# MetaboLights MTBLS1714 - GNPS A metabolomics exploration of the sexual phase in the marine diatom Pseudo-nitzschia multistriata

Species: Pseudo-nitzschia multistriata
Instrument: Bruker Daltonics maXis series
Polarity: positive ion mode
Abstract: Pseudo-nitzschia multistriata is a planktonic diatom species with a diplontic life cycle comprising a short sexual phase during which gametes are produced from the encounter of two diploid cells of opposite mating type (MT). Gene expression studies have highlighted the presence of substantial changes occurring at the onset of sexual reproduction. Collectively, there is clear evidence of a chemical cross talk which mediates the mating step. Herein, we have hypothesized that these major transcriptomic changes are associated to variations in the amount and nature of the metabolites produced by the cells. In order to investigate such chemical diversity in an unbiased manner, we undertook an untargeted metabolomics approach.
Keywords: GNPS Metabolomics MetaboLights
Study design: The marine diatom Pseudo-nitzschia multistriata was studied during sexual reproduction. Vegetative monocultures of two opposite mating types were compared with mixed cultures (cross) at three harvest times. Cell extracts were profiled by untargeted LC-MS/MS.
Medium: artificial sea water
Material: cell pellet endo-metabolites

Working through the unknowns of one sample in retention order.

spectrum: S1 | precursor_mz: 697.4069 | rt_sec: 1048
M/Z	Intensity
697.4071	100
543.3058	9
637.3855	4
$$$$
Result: Composition C42H58NaO7+; not identified further. This ion alone may not settle the call.

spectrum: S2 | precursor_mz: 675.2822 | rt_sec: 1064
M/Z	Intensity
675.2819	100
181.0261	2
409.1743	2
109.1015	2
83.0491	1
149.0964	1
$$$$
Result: Fragments with one fitting formula: 149.0964 C10H13O+, 109.1015 C8H13+, 83.0491 C5H7O+.

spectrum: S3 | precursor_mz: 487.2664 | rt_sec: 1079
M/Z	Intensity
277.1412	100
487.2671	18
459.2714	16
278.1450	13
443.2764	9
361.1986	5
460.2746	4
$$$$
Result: Ion formula probably C26H40NaO7+. Confidence 0.56.
Structure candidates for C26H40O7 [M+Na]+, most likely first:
  Lasiojasmonate C, CCC=CCC1C(=O)CCC1CC(=O)OCC1C(C)OC(OCC2C(C)OC(=O)C2C)C1C (0.46)
  none of these (0.54)
Peak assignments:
  277.1412 C14H22NaO4+
  361.1986 C19H30NaO5+ (C7H10O2 lost)
  443.2764 C25H40NaO5+ (CO2 lost)
  459.2714 C25H40NaO6+ (CO lost)
  487.2671 precursor

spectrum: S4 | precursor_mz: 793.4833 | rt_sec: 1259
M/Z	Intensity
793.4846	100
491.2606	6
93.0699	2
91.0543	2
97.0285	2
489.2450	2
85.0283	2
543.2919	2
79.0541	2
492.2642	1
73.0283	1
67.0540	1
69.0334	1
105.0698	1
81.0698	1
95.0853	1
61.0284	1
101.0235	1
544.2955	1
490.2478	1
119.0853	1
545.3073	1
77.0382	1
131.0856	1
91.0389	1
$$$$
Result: Fragments with one fitting formula: 131.0856 C10H11+, 119.0853 C9H11+, 105.0698 C8H9+, 101.0235 C4H5O3+, 97.0285 C5H5O2+, 95.0853 C7H11+, 93.0699 C7H9+, 91.0543 C7H7+, 91.0389 C3H7O3+, 85.0283 C4H5O2+, 81.0698 C6H9+, 79.0541 C6H7+, 77.0382 C6H5+, 73.0283 C3H5O2+, 69.0334 C4H5O+, 67.0540 C5H7+, 61.0284 C2H5O2+. Often a marker: 91.0543 (benzyl or tropylium); isomers are possible.

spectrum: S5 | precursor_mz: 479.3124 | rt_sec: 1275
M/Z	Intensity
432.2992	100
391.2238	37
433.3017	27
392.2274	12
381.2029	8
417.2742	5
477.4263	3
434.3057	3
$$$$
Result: Formula candidates: C26H43N2O6+ (score 0.08, explains 53%).

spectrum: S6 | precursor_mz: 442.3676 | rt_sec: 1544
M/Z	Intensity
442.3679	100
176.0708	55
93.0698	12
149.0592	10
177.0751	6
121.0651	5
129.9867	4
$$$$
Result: Fragments with one fitting formula: 121.0651 C8H9O+, 93.0698 C7H9+. Formula candidates: C29H48NO2+ (score 0.47, explains 63%).

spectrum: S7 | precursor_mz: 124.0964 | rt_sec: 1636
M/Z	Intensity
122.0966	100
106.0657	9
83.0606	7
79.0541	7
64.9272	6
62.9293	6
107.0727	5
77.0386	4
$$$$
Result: No annotation.
